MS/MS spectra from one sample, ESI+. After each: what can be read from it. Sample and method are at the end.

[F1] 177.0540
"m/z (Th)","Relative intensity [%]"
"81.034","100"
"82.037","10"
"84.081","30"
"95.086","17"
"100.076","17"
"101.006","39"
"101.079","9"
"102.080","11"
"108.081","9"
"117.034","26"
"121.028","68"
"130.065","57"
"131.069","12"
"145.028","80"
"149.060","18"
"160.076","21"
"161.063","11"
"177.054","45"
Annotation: Losses from the precursor: CO to 149.060, CH4O to 145.028, C2H4O2 to 117.034. Fragments with one fitting formula: 100.076 C5H10NO+, 81.034 C5H5O+. Observed at 60 s.

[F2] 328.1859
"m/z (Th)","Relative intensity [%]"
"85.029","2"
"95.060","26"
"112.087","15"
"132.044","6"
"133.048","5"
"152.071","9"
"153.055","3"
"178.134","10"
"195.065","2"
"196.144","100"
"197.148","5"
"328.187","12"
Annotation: Ion C15H26N3O5+, likely [M+H]+ of C15H25N3O5; structure open. Observed at 69 s.
Assigned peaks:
m/z 328.187 precursor
m/z 196.144 C10H18N3O+ (C5H8O4 lost)
m/z 178.134 C10H16N3+ (C5H10O5 lost)
m/z 152.071 C8H10NO2+ (C7H16N2O3 lost)
m/z 132.044 C8H6NO+ (C7H20N2O4 lost)
m/z 112.087 C5H10N3+
m/z 95.060 C5H7N2+

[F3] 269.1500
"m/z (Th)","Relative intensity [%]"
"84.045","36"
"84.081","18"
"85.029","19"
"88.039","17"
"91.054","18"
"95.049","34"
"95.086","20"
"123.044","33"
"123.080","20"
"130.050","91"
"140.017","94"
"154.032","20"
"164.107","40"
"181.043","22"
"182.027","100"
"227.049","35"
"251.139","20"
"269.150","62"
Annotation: Ion C13H21N2O4+, likely [M+H]+ of C13H20N2O4; structure open. Likely class: Carboxylic acids and derivatives. Observed at 76 s.
Assigned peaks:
m/z 269.150 precursor
m/z 251.139 C13H19N2O3+ (H2O lost)
m/z 164.107 C10H14NO+ (C3H7NO3 lost)
m/z 130.050 C5H8NO3+ (C8H13NO lost)
m/z 123.080 C8H11O+ (C5H10N2O3 lost)
m/z 123.044 C7H7O2+ (C6H14N2O2 lost)
m/z 95.086 C7H11+ (C6H10N2O4 lost)
m/z 95.049 C6H7O+ (C7H14N2O3 lost)
m/z 91.054 C7H7+ (C6H14N2O4 lost)
m/z 88.039 C3H6NO2+ (C10H15NO2 lost)
m/z 85.029 C4H5O2+ (C9H16N2O2 lost)
m/z 84.081 C5H10N+ (C8H11NO4 lost)
m/z 84.045 C4H6NO+ (C9H15NO3 lost)

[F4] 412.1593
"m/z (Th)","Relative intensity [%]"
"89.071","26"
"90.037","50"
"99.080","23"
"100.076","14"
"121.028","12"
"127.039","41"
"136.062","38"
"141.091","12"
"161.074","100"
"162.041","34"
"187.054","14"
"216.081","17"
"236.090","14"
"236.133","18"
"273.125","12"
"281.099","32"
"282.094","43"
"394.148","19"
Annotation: Losses from the precursor: H2O to 394.148. Fragments with one fitting formula: 162.041 C6H4N5O+, 141.091 C8H13O2+, 136.062 C5H6N5+, 127.039 C6H7O3+, 99.080 C6H11O+, 89.071 C3H9N2O+. Observed at 63 s.

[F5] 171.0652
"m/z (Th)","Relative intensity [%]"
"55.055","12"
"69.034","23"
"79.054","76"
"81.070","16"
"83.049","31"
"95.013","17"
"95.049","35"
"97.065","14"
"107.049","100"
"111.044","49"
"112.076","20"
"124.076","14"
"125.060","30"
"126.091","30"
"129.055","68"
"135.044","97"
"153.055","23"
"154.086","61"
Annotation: Losses from the precursor: 2 H2O to 135.044, C2H2O to 129.055, C2H4O2 to 111.044, CH2O2 + H2O to 107.049. Fragments with one fitting formula: 153.055 C8H9O3+, 129.055 C6H9O3+, 125.060 C7H9O2+, 111.044 C6H7O2+, 107.049 C7H7O+, 97.065 C6H9O+, 95.049 C6H7O+, 95.013 C5H3O2+, 83.049 C5H7O+, 81.070 C6H9+, 79.054 C6H7+, 69.034 C4H5O+, 55.055 C4H7+. Observed at 70 s.

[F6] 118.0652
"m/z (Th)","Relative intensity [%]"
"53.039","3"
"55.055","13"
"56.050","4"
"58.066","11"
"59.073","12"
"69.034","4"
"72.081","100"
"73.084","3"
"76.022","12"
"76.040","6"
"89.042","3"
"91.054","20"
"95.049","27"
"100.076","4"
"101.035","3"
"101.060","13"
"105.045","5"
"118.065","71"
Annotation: Best ion formula, uncertain: C8H8N+. Observed at 58 s.

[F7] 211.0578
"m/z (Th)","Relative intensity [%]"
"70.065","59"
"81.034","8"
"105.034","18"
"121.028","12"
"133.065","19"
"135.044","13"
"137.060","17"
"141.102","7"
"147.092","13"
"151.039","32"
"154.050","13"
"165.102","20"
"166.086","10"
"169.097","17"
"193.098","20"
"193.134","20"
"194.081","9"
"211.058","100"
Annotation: Fragments with one fitting formula: 154.050 C7H8NO3+, 81.034 C5H5O+. Observed at 64 s.

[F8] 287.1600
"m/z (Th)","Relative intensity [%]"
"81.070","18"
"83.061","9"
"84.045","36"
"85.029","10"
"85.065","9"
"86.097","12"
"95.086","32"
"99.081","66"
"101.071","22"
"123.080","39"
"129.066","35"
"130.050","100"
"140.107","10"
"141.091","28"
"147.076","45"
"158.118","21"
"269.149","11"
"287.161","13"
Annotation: Ion C13H23N2O5+, likely [M+H]+ of C13H22N2O5; structure open. Likely class: Carboxylic acids and derivatives. Observed at 75 s.
Assigned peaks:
m/z 287.161 precursor
m/z 269.149 C13H21N2O4+ (H2O lost)
m/z 158.118 C8H16NO2+ (C5H7NO3 lost)
m/z 147.076 C5H11N2O3+ (C8H12O2 lost)
m/z 141.091 C8H13O2+ (C5H10N2O3 lost)
m/z 140.107 C8H14NO+ (C5H9NO4 lost)
m/z 130.050 C5H8NO3+ (C8H15NO2 lost)
m/z 129.066 C5H9N2O2+ (C8H14O3 lost)
m/z 123.080 C8H11O+ (C5H12N2O4 lost)
m/z 101.071 C4H9N2O+ (C9H14O4 lost)
m/z 99.081 C6H11O+ (C7H12N2O4 lost)
m/z 95.086 C7H11+ (C6H12N2O5 lost)
m/z 86.097 C5H12N+
m/z 85.065 C5H9O+
m/z 85.029 C4H5O2+
m/z 84.045 C4H6NO+
m/z 83.061 C4H7N2+
m/z 81.070 C6H9+

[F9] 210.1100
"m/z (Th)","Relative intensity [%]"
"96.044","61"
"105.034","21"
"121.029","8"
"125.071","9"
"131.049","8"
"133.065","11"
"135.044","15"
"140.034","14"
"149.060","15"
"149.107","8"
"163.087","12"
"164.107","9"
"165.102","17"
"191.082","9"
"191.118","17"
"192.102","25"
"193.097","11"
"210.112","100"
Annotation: Fragments with one fitting formula: 165.102 C9H13N2O+. Observed at 74 s.

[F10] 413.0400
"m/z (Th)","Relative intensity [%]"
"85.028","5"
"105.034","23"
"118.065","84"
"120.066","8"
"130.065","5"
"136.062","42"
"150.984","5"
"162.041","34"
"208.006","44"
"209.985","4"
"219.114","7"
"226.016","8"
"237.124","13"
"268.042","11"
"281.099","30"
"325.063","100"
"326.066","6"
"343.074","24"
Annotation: Likely iron adduct ion: FeC18H17N2O6+. Observed at 75 s.

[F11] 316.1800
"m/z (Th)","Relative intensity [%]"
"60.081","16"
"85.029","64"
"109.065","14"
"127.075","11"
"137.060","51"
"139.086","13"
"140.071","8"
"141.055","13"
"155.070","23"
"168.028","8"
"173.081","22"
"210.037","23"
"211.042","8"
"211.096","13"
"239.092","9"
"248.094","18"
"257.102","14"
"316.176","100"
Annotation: Fragments with one fitting formula: 140.071 C7H10NO2+, 127.075 C7H11O2+, 109.065 C7H9O+, 85.029 C4H5O2+, 60.081 C3H10N+. Observed at 65 s.

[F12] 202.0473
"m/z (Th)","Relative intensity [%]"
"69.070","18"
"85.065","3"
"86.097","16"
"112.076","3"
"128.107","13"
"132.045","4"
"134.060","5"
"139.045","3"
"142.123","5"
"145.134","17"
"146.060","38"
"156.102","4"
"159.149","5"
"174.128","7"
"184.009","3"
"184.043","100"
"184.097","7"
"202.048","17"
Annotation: Best ion formula, uncertain: C9H9NNaO3+. Another ion of the same compound would help confirm this. Some main peaks are unassigned, so the spectrum may be mixed. Observed at 72 s.

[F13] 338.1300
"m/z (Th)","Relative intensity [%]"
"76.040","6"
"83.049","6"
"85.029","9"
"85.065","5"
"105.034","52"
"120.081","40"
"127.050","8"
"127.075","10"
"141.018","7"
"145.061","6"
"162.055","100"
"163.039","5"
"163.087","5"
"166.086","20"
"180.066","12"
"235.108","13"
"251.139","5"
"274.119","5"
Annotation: Fragments with one fitting formula: 145.061 C5H9N2O3+, 127.075 C7H11O2+, 127.050 C5H7N2O2+, 120.081 C8H10N+, 85.065 C5H9O+, 85.029 C4H5O2+, 83.049 C5H7O+, 76.040 C2H6NO2+. Observed at 66 s.

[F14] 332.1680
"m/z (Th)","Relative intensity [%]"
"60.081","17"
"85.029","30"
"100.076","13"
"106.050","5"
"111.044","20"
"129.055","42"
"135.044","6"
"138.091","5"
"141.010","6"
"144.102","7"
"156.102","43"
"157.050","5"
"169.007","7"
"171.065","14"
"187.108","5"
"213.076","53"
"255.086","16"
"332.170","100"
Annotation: Ion C15H26NO7+, likely [M+H]+ of C15H25NO7; structure open. Likely class: Fatty Acyls. Observed at 72 s.
Assigned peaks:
m/z 332.170 precursor
m/z 255.086 C12H15O6+ (C3H11NO lost)
m/z 213.076 C10H13O5+ (C5H13NO2 lost)
m/z 171.065 C8H11O4+ (C7H15NO3 lost)
m/z 157.050 C7H9O4+ (C8H17NO3 lost)
m/z 156.102 C8H14NO2+ (C7H12O5 lost)
m/z 144.102 C7H14NO2+ (C8H12O5 lost)
m/z 138.091 C8H12NO+ (C7H14O6 lost)
m/z 135.044 C8H7O2+ (C7H19NO5 lost)
m/z 129.055 C6H9O3+
m/z 111.044 C6H7O2+
m/z 106.050 C3H8NO3+
m/z 100.076 C5H10NO+
m/z 85.029 C4H5O2+
m/z 60.081 C3H10N+

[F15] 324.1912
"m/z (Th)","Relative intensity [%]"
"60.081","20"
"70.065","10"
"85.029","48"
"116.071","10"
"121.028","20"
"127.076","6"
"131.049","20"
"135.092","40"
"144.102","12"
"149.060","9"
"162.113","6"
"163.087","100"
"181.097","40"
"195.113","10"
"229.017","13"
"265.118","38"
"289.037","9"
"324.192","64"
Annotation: Best ion formula, uncertain: C16H26N3O4+. Observed at 72 s.
Assigned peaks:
m/z 324.192 precursor
m/z 265.118 C13H17N2O4+ (C3H9N lost)
m/z 195.113 C10H15N2O2+ (C6H11NO2 lost)
m/z 181.097 C9H13N2O2+ (C7H13NO2 lost)
m/z 163.087 C9H11N2O+ (C7H15NO3 lost)
m/z 162.113 C7H16NO3+ (C9H10N2O lost)
m/z 149.060 C9H9O2+ (C7H17N3O2 lost)
m/z 144.102 C7H14NO2+ (C9H12N2O2 lost)
m/z 135.092 C8H11N2+ (C8H15NO4 lost)
m/z 131.049 C9H7O+ (C7H19N3O3 lost)
m/z 127.076 C7H11O2+ (C9H15N3O2 lost)
m/z 121.028 C7H5O2+
m/z 116.071 C5H10NO2+
m/z 85.029 C4H5O2+
m/z 70.065 C4H8N+
m/z 60.081 C3H10N+

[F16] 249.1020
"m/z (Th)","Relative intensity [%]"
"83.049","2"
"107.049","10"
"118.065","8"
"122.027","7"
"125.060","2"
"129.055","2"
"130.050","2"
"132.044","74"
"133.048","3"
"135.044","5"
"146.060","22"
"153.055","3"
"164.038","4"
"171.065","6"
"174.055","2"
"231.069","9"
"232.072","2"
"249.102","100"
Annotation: Ion C16H13N2O+, likely [M+H]+ of C16H12N2O; structure open. Likely class: Indoles and derivatives. Observed at 68 s.
Ranked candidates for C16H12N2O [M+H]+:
2-(1H-indol-3-yl)-1,2-dihydroindol-3-one, O=C1c2ccccc2NC1c1c[nH]c2ccccc12, p=0.33
3-(1H-indol-3-yl)-1,3-dihydroindol-2-one, OC1=Nc2ccccc2C1c1c[nH]c2ccccc12 (in silico), p=0.04
2-(1H-indol-3-ylmethylideneamino)benzaldehyde, O=Cc1ccccc1N=Cc1c[nH]c2ccccc12, p=0.04
other, p=0.59
Assigned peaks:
m/z 249.102 precursor
m/z 231.069 C16H9NO+•
m/z 146.060 C9H8NO+ (C7H5N lost)
m/z 132.044 C8H6NO+ (C8H7N lost)
m/z 118.065 C8H8N+ (C8H5NO lost)
m/z 107.049 C7H7O+ (C9H6N2 lost)

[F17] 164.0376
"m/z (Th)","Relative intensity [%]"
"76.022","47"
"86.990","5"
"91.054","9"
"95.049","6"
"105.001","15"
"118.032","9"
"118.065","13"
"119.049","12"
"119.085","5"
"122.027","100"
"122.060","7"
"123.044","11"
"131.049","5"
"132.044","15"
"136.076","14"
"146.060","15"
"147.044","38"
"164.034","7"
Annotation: [M+H]+ of C5H9NO3S; a weak lead is N-acetyl-l-cysteine, CC(=O)NC(CS)C(=O)O or something close to it. Likely class: Carboxylic acids and derivatives. Observed at 62 s.
Ranked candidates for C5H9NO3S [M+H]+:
N-acetyl-l-cysteine, CC(=O)NC(CS)C(=O)O, p=0.41
other, p=0.59
Assigned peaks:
m/z 122.027 C3H8NO2S+ (C2H2O lost)
m/z 118.032 C4H8NOS+ (CH2O2 lost)
m/z 105.001 C3H5O2S+ (C2H5NO lost)
m/z 86.990 C3H3OS+ (C2H7NO2 lost)
m/z 76.022 C2H6NS+ (C3H4O3 lost)

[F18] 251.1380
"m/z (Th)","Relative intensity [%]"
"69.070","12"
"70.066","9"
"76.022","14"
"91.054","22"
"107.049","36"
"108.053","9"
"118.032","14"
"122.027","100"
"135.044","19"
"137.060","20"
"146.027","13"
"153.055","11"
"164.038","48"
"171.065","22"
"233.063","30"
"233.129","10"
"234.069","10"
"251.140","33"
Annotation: Fragments with one fitting formula: 153.055 C8H9O3+, 107.049 C7H7O+, 91.054 C7H7+, 70.066 C4H8N+, 69.070 C5H9+. Observed at 75 s.

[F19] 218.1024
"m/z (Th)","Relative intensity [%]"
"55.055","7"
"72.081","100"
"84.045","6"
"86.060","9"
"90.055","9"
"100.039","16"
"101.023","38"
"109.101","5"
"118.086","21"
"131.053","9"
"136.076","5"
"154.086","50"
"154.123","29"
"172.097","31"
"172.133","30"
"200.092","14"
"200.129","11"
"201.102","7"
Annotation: [M+H]+ of C9H15NO5; best candidate, uncertain: 2-(3-carboxypropanoylamino)-3-methylbutanoic acid, CC(C)C(NC(=O)CCC(=O)O)C(=O)O. Likely class: Carboxylic acids and derivatives. Observed at 78 s.
Ranked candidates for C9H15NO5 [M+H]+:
2-(3-carboxypropanoylamino)-3-methylbutanoic acid, CC(C)C(NC(=O)CCC(=O)O)C(=O)O, p=0.68
N-(3-carboxypropanoyl)-norvaline, CCCC(NC(=O)CCC(=O)O)C(=O)O, p=0.04
other, p=0.28
Assigned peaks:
m/z 200.092 C9H14NO4+ (H2O lost)
m/z 172.097 C8H14NO3+ (CH2O2 lost)
m/z 154.086 C8H12NO2+ (CH2O2 + H2O lost)
m/z 136.076 C8H10NO+ (CH6O4 lost)
m/z 118.086 C5H12NO2+ (C4H4O3 lost)
m/z 109.101 C8H13+ (CH3NO5 lost)
m/z 101.023 C4H5O3+ (C5H11NO2 lost)
m/z 100.039 C4H6NO2+ (C5H10O3 lost)
m/z 90.055 C3H8NO2+ (C6H8O3 lost)
m/z 86.060 C4H8NO+ (C5H8O4 lost)
m/z 84.045 C4H6NO+ (C5H10O4 lost)
m/z 72.081 C4H10N+ (C5H6O5 lost)
m/z 55.055 C4H7+ (C5H9NO5 lost)

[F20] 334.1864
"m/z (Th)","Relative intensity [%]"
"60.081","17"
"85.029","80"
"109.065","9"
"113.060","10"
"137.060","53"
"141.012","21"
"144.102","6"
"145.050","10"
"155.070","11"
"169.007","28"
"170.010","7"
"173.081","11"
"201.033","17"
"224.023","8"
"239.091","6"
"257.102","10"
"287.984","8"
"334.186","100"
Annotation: Probably CAR 8:1;O3, C15H27NO7, as [M+H]+. Observed at 64 s.
Assigned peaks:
m/z 334.186 precursor
m/z 257.102 C12H17O6+ (C3H11NO lost)
m/z 239.091 C12H15O5+ (C3H13NO2 lost)
m/z 173.081 C8H13O4+ (C7H15NO3 lost)
m/z 155.070 C8H11O3+ (C7H17NO4 lost)
m/z 145.050 C6H9O4+ (C9H19NO3 lost)
m/z 144.102 C7H14NO2+ (C8H14O5 lost)
m/z 137.060 C8H9O2+ (C7H19NO5 lost)
m/z 113.060 C6H9O2+
m/z 109.065 C7H9O+
m/z 85.029 C4H5O2+
m/z 60.081 C3H10N+

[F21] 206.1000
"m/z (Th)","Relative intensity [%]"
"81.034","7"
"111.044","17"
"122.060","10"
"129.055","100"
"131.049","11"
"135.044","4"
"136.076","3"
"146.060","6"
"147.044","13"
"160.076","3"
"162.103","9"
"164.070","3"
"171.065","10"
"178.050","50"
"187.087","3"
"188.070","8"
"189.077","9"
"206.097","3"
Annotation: Unassigned. Observed at 60 s.

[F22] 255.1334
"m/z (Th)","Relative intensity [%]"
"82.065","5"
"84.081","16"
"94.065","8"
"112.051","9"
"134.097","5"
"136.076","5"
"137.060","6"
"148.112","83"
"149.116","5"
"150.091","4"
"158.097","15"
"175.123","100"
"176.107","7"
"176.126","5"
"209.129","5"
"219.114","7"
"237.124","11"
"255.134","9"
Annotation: [M+H]+ of C12H18N2O4; best candidate, uncertain: pyrraline, NC(CCCCn1c(C=O)ccc1CO)C(=O)O. Likely class: Carboxylic acids and derivatives. Observed at 62 s.
Ranked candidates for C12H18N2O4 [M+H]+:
pyrraline, NC(CCCCn1c(C=O)ccc1CO)C(=O)O, p=0.69
NC(CCCCc1cc(CO)[nH]c1C=O)C(=O)O, p=0.04
other, p=0.27
Assigned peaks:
m/z 255.134 precursor
m/z 237.124 C12H17N2O3+ (H2O lost)
m/z 219.114 C12H15N2O2+ (2 H2O lost)
m/z 209.129 C11H17N2O2+ (CH2O2 lost)
m/z 176.107 C11H14NO+ (CH5NO3 lost)
m/z 175.123 C11H15N2+ (CH4O4 lost)
m/z 158.097 C11H12N+ (CH7NO4 lost)
m/z 150.091 C9H12NO+ (C3H7NO3 lost)
m/z 148.112 C10H14N+ (C2H5NO4 lost)
m/z 137.060 C8H9O2+ (C4H10N2O2 lost)
m/z 136.076 C8H10NO+ (C4H9NO3 lost)
m/z 134.097 C9H12N+ (C3H7NO4 lost)
m/z 94.065 C6H8N+ (C6H11NO4 lost)
m/z 84.081 C5H10N+ (C7H9NO4 lost)
m/z 82.065 C5H8N+ (C7H11NO4 lost)

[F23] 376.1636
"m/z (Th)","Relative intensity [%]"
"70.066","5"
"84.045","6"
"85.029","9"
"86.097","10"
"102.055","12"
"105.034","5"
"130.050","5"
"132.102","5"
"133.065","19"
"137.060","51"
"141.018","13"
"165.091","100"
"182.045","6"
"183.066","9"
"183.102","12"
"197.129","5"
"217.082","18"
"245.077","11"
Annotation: Fragments with one fitting formula: 130.050 C5H8NO3+, 102.055 C4H8NO2+, 86.097 C5H12N+, 85.029 C4H5O2+, 84.045 C4H6NO+, 70.066 C4H8N+. Observed at 80 s.

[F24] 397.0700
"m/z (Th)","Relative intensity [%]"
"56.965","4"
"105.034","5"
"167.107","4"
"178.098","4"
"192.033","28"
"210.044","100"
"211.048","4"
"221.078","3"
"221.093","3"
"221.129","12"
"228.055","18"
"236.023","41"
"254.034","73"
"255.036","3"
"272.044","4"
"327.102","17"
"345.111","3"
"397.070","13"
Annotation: Tentative formulas, best first: C16H17N2O8S+ (80% of fragment height). If right, neutral C16H16N2O8S, [M+H]+. If C16H17N2O8S+: peaks explained: 254.034 C7H12NO7S+, 236.023 C7H10NO6S+, 210.044 C6H12NO5S+, 192.033 C6H10NO4S+, 105.034 C7H5O+. Observed at 74 s.

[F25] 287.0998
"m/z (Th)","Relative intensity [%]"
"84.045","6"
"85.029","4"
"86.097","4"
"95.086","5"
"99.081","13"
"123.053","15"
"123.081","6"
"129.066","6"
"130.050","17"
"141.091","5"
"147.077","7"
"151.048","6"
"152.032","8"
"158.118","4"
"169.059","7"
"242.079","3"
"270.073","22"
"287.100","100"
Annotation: [M+Na]+ of C13H16N2O4; best candidate, uncertain: Phenylacetylglutamine, NC(=O)CCC(NC(=O)Cc1ccccc1)C(=O)O. Likely class: Carboxylic acids and derivatives. Observed at 79 s.
Ranked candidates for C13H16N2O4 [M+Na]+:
Phenylacetylglutamine, NC(=O)CCC(NC(=O)Cc1ccccc1)C(=O)O, p=0.65
other, p=0.35
Assigned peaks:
m/z 287.100 precursor
m/z 270.073 C13H13NNaO4+ (NH3 lost)
m/z 242.079 C12H13NNaO3+ (CH3NO lost)
m/z 169.059 C5H10N2NaO3+ (C8H6O lost)
m/z 152.032 C5H7NNaO3+ (C8H9NO lost)
m/z 151.048 C5H8N2NaO2+ (C8H8O2 lost)
m/z 147.077 C5H11N2O3+ (C8H5NaO lost)
m/z 141.091 C8H13O2+ (C5H3N2NaO2 lost)
m/z 130.050 C5H8NO3+ (C8H8NNaO lost)
m/z 129.066 C5H9N2O2+ (C8H7NaO2 lost)
m/z 123.081 C8H11O+ (C5H5N2NaO3 lost)
m/z 123.053 C4H8N2NaO+ (C9H8O3 lost)
m/z 99.081 C6H11O+ (C7H5N2NaO3 lost)
m/z 95.086 C7H11+ (C6H5N2NaO4 lost)
m/z 86.097 C5H12N+
m/z 85.029 C4H5O2+
m/z 84.045 C4H6NO+

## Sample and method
Organism: Homo sapiens
Instrument: Q Exactive
This injection: material: urine; extract: methanol; method: C18 positive ESI, Q Exactive; clinical group: healthy
Dataset: Amerindians UrbanizationGradient
